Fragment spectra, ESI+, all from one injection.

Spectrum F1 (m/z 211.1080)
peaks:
  87.044: 96  # C4H7O2+
  93.057: 42
  96.081: 63  # C6H10N+
  105.070: 136  # C8H9+
  107.061: 745  # C6H7N2+
  108.064: 60
  109.076: 50  # C6H9N2+
  117.058: 65
  119.059: 84
  120.069: 48
  121.076: 62  # C7H9N2+ (C3H6O3 lost)
  122.084: 80
  132.079: 209
  133.080: 63
  136.076: 42  # C8H10NO+ (C2H5NO2 lost)
  146.084: 105  # C9H10N2+•
  147.091: 102  # C9H11N2+ (CH2O2 + H2O lost)
  149.107: 384  # C9H13N2+ (CH2O3 lost)
  150.111: 88
  161.105: 42
  163.124: 407
  164.124: 58
  175.086: 999  # C10H11N2O+ (2 H2O lost)
  176.090: 94
  193.097: 588  # C10H13N2O2+ (H2O lost)
  193.133: 124
  194.098: 93
  209.127: 57
Identity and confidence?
C10H15N2O3+; most likely C10H14N2O3 as [M+H]+. No structure assigned. Confidence 0.83. Elutes at 66 s.

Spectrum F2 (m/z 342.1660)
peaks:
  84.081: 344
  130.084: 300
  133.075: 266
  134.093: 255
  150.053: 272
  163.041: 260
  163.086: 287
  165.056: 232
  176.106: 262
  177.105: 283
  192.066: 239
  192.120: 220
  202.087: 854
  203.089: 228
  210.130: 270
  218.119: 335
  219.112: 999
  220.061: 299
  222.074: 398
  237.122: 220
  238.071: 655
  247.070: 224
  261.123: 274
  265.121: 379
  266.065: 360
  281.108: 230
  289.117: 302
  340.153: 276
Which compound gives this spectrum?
Small ions: 133.075 C8H9N2+, 84.081 C5H10N+. Elutes at 68 s.

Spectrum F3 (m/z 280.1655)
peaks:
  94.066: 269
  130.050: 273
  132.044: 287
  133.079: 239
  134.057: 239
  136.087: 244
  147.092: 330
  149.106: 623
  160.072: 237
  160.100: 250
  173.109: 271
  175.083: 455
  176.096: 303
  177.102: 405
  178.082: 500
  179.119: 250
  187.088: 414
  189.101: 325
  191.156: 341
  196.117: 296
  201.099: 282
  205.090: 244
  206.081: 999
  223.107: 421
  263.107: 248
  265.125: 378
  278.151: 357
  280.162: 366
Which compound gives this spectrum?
Neutral losses: C3H9NO2 to 189.101. Small ions: 130.050 C5H8NO3+, 94.066 C6H8N+. Elutes at 70 s.

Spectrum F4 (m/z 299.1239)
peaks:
  87.045: 117  # C4H7O2+
  108.044: 134  # C6H6NO+
  132.044: 99  # C8H6NO+
  136.039: 118  # C7H6NO2+
  148.076: 167  # C9H10NO+
  150.054: 133  # C8H8NO2+
  150.091: 181  # C9H12NO+
  160.040: 159  # C9H6NO2+
  160.076: 242  # C10H10NO+
  166.086: 152  # C9H12NO2+
  175.087: 177  # C10H11N2O+
  176.071: 234
  178.086: 470  # C10H12NO2+
  179.089: 87
  194.081: 999  # C10H12NO3+
  195.084: 116
  196.097: 112  # C10H14NO3+
  203.079: 149
  204.065: 181  # C11H10NO3+ (C2H9NO3 lost)
  206.081: 92  # C11H12NO3+ (C2H7NO3 lost)
  209.089: 147
  220.060: 85  # C11H10NO4+ (C2H9NO2 lost)
  221.091: 301  # C11H13N2O3+ (C2H6O3 lost)
  222.076: 654  # C11H12NO4+ (C2H7NO2 lost)
  223.079: 119
  236.092: 213  # C12H14NO4+ (CH5NO2 lost)
  246.075: 338  # C13H12NO4+ (2 H2O + NH3 lost)
  264.087: 218  # C13H14NO5+ (H2O + NH3 lost)
Identity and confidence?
Ion formula probably C13H19N2O6+. Confidence 0.81. Elutes at 60 s.

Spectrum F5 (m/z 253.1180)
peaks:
  121.073: 424
  122.061: 351
  148.043: 280
  148.097: 328  # C6H14NO3+
  150.054: 305  # C8H8NO2+
  161.070: 613  # C9H9N2O+ (C3H8O3 lost)
  162.079: 308  # C9H10N2O+•
  162.112: 285
  163.080: 280
  163.123: 434  # C10H15N2+ (C2H2O4 lost)
  164.128: 265
  165.101: 759  # C9H13N2O+ (C3H4O3 lost)
  166.111: 363
  167.081: 265  # C8H11N2O2+ (C4H6O2 lost)
  174.114: 310  # C11H14N2+•
  175.088: 598
  189.103: 330  # C11H13N2O+ (CH2O2 + H2O lost)
  191.113: 285
  193.059: 999  # C9H9N2O3+ (C3H8O lost)
  193.099: 320
  194.068: 411  # C9H10N2O3+•
  195.113: 366  # C10H15N2O2+ (C2H2O2 lost)
  217.095: 262  # C12H13N2O2+ (2 H2O lost)
  235.106: 620  # C12H15N2O3+ (H2O lost)
  237.123: 366
  251.106: 323
  251.138: 379
  253.120: 401  # precursor
Best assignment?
C12H17N2O4+; most likely C12H16N2O4 as [M+H]+. No structure assigned. Confidence 0.81. Elutes at 71 s.
Structure candidates for C12H16N2O4 [M+H]+, most likely first: 3-ethyl-2,5-pyrazinedipropanoic acid, CCc1nc(CCC(=O)O)cnc1CCC(=O)O: 0.14; none of these: 0.86

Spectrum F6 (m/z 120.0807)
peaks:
  75.054: 51
  77.038: 104  # C6H5+ (C2H5N lost)
  79.065: 53
  82.047: 54
  91.054: 403  # C7H7+ (CH3N lost)
  92.057: 97
  93.046: 67
  102.046: 95
  103.054: 999  # C8H7+ (NH3 lost)
  103.081: 46
  104.059: 150
  118.062: 127
  118.096: 76
  120.080: 226  # precursor
What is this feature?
The ion is C8H10N+. This scan alone may not settle the call. Confidence 0.98. Elutes at 58 s.

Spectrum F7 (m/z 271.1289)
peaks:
  108.068: 355  # C6H8N2+•
  109.076: 297  # C6H9N2+
  121.076: 670  # C7H9N2+
  131.059: 409  # C8H7N2+
  132.067: 322  # C8H8N2+•
  133.076: 901  # C8H9N2+
  134.082: 619  # C5H12NO3+
  135.090: 371  # C8H11N2+
  145.076: 719  # C9H9N2+
  147.091: 836  # C9H11N2+
  159.092: 817  # C10H11N2+
  161.106: 694  # C10H13N2+
  162.077: 370
  163.086: 531  # C9H11N2O+
  163.122: 808  # C10H15N2+
  175.087: 819  # C10H11N2O+ (C2H8O4 lost)
  175.123: 671  # C11H15N2+ (CH4O5 lost)
  181.097: 357  # C9H13N2O2+ (C3H6O3 lost)
  187.086: 611  # C11H11N2O+ (CH8O4 lost)
  189.101: 843  # C11H13N2O+ (CH6O4 lost)
  189.139: 659
  199.110: 319
  216.148: 313
  217.096: 490  # C12H13N2O2+ (3 H2O lost)
  217.133: 999
  223.107: 576  # C11H15N2O3+ (CH4O2 lost)
  235.144: 682
  253.153: 864
Best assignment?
C12H19N2O5+; most likely C12H18N2O5 as [M+H]+. No structure assigned. Confidence 0.78. Elutes at 69 s.

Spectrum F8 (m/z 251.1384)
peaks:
  92.049: 40  # C6H6N+
  103.055: 42  # C8H7+
  107.062: 41
  121.080: 63
  123.091: 358  # C7H11N2+
  147.091: 427  # C9H11N2+
  148.093: 60
  161.104: 64
  162.083: 40
  163.125: 69
  165.101: 999  # C9H13N2O+ (C4H6O2 lost)
  166.104: 111
  167.112: 65
  175.082: 67
  177.101: 44  # C10H13N2O+ (C3H6O2 lost)
  179.118: 43  # C10H15N2O+ (C3H4O2 lost)
  189.104: 46
  205.060: 54
  206.065: 103
  207.145: 52
  217.097: 44  # C12H13N2O2+ (CH6O lost)
  219.120: 51
  235.109: 44
  249.091: 63
  249.124: 53
  251.138: 167  # precursor
Which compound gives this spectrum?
C13H19N2O3+; most likely C13H18N2O3 as [M+H]+. No structure assigned. This scan alone may not settle the call. Confidence 0.74. Elutes at 74 s.

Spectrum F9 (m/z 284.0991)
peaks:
  109.076: 42  # C6H9N2+
  110.034: 52  # C4H4N3O+
  120.044: 42  # C7H6NO+
  127.092: 68
  133.076: 47  # C8H9N2+
  135.030: 205  # C5H3N4O+
  135.092: 59  # C8H11N2+
  137.071: 84  # C7H9N2O+
  137.105: 47
  151.085: 62  # C8H11N2O+
  152.056: 999  # C5H6N5O+
  152.094: 42
  153.042: 47
  153.060: 67
  163.086: 63  # C9H11N2O+
  165.101: 58  # C9H13N2O+
  179.080: 79  # C9H11N2O2+
  193.131: 44
  195.111: 63
  223.144: 71
What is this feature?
[M+H]+ of C10H13N5O5; a weak lead is Guanosine, Nc1nc2c(ncn2C2OC(CO)C(O)C2O)c(=O)[nH]1 or something close to it. Confidence 0.55. Elutes at 54 s.
Structure candidates for C10H13N5O5 [M+H]+, most likely first: Guanosine, Nc1nc2c(ncn2C2OC(CO)C(O)C2O)c(=O)[nH]1: 0.16; Crotonoside, Nc1nc(O)nc2c1ncn2C1OC(CO)C(O)C1O: 0.04; Nc1nc2c(ncn2C2(O)COC(CO)C2O)c(=O)[nH]1: 0.04; none of these: 0.76

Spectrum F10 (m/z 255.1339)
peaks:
  83.060: 269  # C4H7N2+
  99.076: 137
  108.048: 145
  110.059: 184  # C6H8NO+
  122.084: 164  # C7H10N2+•
  123.043: 999  # C7H7O2+
  123.094: 235
  126.052: 132
  130.055: 157
  130.096: 175
  134.059: 139  # C8H8NO+
  146.062: 151
  147.067: 157  # C9H9NO+•
  149.108: 303
  151.083: 191
  152.072: 181
  163.089: 140
  164.071: 142  # C9H10NO2+ (C3H9NO2 lost)
  165.052: 167
  169.097: 454  # C8H13N2O2+ (C4H6O2 lost)
  192.065: 449  # C10H10NO3+ (C2H9NO lost)
  208.109: 203
  236.127: 201
  237.125: 136
  239.134: 164
  253.121: 149
  253.154: 133
  255.133: 839  # precursor
Identity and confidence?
Ion formula probably C12H19N2O4+. Confidence 0.69. Elutes at 64 s.
Structure candidates, most likely first: Ethopabate, CCOc1cc(NC(C)=O)ccc1C(=O)OC as [M+NH4]+: 0.10; CCOC(=O)C(C)(Cc1ccc(O)c(O)c1)NN as [M+H]+: 0.03; none of these: 0.87

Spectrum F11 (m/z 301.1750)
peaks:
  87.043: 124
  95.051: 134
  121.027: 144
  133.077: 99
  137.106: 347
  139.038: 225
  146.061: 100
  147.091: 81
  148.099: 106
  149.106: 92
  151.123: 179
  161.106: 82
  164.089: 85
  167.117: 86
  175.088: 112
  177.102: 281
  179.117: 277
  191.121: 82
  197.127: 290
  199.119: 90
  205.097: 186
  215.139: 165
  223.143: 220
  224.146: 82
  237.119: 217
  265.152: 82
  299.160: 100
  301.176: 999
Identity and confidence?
Neutral losses: 2 H2O to 265.152. Candidate ion formulas, none certain: C14H25N2O5+, score 0.81. The first would be C14H24N2O5 as [M+H]+. Under C14H25N2O5+: fragment formulas: 265.152 C14H21N2O3+, 223.143 C12H19N2O2+, 215.139 C10H19N2O3+, 205.097 C11H13N2O2+, 197.127 C10H17N2O2+, 179.117 C10H15N2O+, 167.117 C9H15N2O+, 161.106 C10H13N2+, 151.123 C9H15N2+, 149.106 C9H13N2+, 147.091 C9H11N2+, 139.038 C7H7O3+, 137.106 C8H13N2+, 133.077 C8H9N2+, 121.027 C7H5O2+, 87.043 C4H7O2+. Elutes at 75 s.

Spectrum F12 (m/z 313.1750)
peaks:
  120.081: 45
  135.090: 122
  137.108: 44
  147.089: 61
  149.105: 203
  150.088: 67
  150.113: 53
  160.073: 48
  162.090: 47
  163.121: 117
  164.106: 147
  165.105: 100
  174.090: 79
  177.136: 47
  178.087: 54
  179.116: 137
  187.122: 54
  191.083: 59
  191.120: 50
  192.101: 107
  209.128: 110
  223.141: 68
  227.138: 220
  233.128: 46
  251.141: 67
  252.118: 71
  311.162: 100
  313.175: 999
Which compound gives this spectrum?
Small ions: 150.113 C6H16NO3+, 137.108 C8H13N2+, 120.081 C8H10N+. Candidate ion formulas, none certain: C15H25N2O5+, score 0.27. Elutes at 60 s.

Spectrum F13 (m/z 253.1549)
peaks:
  109.076: 97  # C6H9N2+
  123.043: 999  # C7H7O2+
  124.047: 127
  135.065: 66
  136.079: 78
  136.096: 111  # C5H14NO3+
  137.058: 117
  138.111: 67
  147.092: 121  # C9H11N2+
  148.075: 93  # C9H10NO+
  149.107: 113  # C9H13N2+
  162.079: 206  # C9H10N2O+•
  165.055: 153  # C9H9O3+ (C4H12N2 lost)
  165.100: 147
  166.101: 67
  167.118: 278  # C9H15N2O+ (C4H6O2 lost)
  168.065: 106  # C8H10NO3+ (C5H11N lost)
  168.126: 95
  179.086: 80
  192.062: 111
  193.095: 93
  196.062: 67
  219.108: 76
  236.125: 211
  237.126: 108
  251.136: 120
  251.176: 71
  253.155: 556  # precursor
Annotation?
Ion formula probably C13H21N2O3+. Confidence 0.58. Elutes at 66 s.
Structure candidates for C13H20N2O3 [M+H]+, most likely first: N-(4-aminobutyl)-3-(3,4-dihydroxyphenyl)propanimidic acid, NCCCCNC(=O)CCc1ccc(O)c(O)c1: 0.14; none of these: 0.86

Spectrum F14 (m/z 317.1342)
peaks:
  87.045: 106  # C4H7O2+
  108.044: 125  # C6H6NO+
  132.043: 64  # C8H6NO+
  135.055: 71  # C7H7N2O+
  136.039: 68  # C7H6NO2+
  148.074: 177
  150.054: 103  # C8H8NO2+
  150.091: 149  # C9H12NO+
  160.039: 153  # C9H6NO2+
  160.076: 147  # C10H10NO+
  166.085: 154  # C9H12NO2+
  175.087: 141  # C10H11N2O+
  176.071: 168  # C10H10NO2+
  178.086: 515  # C10H12NO2+
  194.081: 999  # C10H12NO3+
  195.084: 115
  196.095: 109  # C10H14NO3+
  203.081: 107  # C11H11N2O2+
  204.066: 149  # C11H10NO3+
  206.081: 66  # C11H12NO3+
  209.092: 80  # C10H13N2O3+
  218.081: 99  # C12H12NO3+ (CH9NO4 lost)
  221.092: 236  # C11H13N2O3+ (C2H8O4 lost)
  222.076: 753  # C11H12NO4+ (C2H9NO3 lost)
  223.078: 84
  236.092: 189  # C12H14NO4+ (CH7NO3 lost)
  246.076: 356  # C13H12NO4+ (H9NO3 lost)
  264.086: 274  # C13H14NO5+ (2 H2O + NH3 lost)
Annotation?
Ion formula probably C13H21N2O7+. Confidence 0.61. Elutes at 60 s.

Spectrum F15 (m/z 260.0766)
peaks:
  86.059: 149  # C4H8NO+
  111.008: 114  # C5H3O3+
  112.037: 120
  118.066: 133  # C8H8N+
  124.039: 155  # C6H6NO2+
  126.054: 196  # C6H8NO2+
  131.055: 147
  136.073: 119
  139.001: 258
  150.016: 241
  152.070: 999  # C8H10NO2+
  153.075: 146
  154.050: 401  # C7H8NO3+
  159.056: 147
  161.109: 115
  168.030: 286
  168.068: 255
  178.049: 478  # C9H8NO3+ (CH6O4 lost)
  180.065: 219  # C9H10NO3+ (CH4O4 lost)
  182.048: 366
  185.103: 148
  186.076: 191  # C8H12NO4+ (C2H2O3 lost)
  196.059: 785  # C9H10NO4+ (CH2O2 + H2O lost)
  200.118: 232
  206.044: 239  # C10H8NO4+ (3 H2O lost)
  214.075: 205
  218.127: 266
  224.056: 180
Which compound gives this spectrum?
Ion formula probably C10H14NO7+. Confidence 0.89. Elutes at 72 s.

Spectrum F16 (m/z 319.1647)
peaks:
  91.057: 245
  103.055: 149  # C8H7+
  110.061: 140
  117.078: 133
  121.064: 999  # C8H9O+
  133.076: 133  # C8H9N2+
  136.037: 140
  148.076: 220  # C9H10NO+
  150.056: 123
  150.088: 213
  160.036: 172
  163.086: 245  # C9H11N2O+
  166.088: 169
  176.070: 184  # C10H10NO2+
  178.086: 327  # C10H12NO2+
  179.128: 129
  181.096: 156  # C9H13N2O2+
  191.125: 183
  192.101: 181  # C11H14NO2+
  193.098: 126
  194.079: 629
  204.069: 129  # C14H8N2+•
  211.092: 169
  221.090: 127  # C11H13N2O3+ (C6H10O lost)
  222.074: 599  # C11H12NO4+ (C6H11N lost)
  246.074: 300  # C13H12NO4+ (C4H11N lost)
  281.113: 131
  319.164: 311  # precursor
Identity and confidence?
Ion formula probably C17H23N2O4+. Confidence 0.62. Elutes at 63 s.

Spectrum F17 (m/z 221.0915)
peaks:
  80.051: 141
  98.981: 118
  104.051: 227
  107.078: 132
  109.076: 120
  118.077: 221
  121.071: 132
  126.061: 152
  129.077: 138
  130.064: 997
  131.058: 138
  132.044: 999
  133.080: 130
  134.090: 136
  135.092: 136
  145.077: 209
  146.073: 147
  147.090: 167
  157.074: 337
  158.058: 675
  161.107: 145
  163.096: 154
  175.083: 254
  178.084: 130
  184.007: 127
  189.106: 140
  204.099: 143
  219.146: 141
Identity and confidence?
The ion is C11H13N2O3+. This scan alone may not settle the call. Elutes at 71 s.

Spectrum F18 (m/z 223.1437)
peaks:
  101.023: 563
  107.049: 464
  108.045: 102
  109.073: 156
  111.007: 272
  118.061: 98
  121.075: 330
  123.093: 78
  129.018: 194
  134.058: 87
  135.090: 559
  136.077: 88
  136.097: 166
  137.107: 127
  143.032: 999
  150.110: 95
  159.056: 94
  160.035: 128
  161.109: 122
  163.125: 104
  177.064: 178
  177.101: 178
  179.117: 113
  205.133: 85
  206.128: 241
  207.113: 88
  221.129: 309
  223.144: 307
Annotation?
Ion formula probably C12H19N2O2+. Much of the strong signal is not assigned to this ion. Elutes at 62 s.

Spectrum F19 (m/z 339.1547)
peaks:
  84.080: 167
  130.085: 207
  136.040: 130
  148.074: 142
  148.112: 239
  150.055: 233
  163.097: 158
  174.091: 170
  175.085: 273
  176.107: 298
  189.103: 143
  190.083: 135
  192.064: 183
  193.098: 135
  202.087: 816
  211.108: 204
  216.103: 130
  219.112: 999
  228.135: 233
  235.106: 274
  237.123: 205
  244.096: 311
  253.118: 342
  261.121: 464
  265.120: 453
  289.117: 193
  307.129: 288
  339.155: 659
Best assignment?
Neutral losses: CH4O to 307.129, C6H10O4 to 193.098. Small ions: 148.112 C10H14N+, 84.080 C5H10N+. Candidate ion formulas, none certain: C16H23N2O6+, score 0.42. Elutes at 65 s.

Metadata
Species: Solanum tuberosum
Acquired on: maXis Impact
Study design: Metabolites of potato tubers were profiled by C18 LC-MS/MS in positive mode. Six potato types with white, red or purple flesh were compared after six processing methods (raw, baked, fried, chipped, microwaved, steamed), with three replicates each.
Sample: strain: Purple Majesty; treatment: Fries; method: C18 reversed-phase, positive polarity, maXis Impact; flesh color: Purple; material: potato tuber
Data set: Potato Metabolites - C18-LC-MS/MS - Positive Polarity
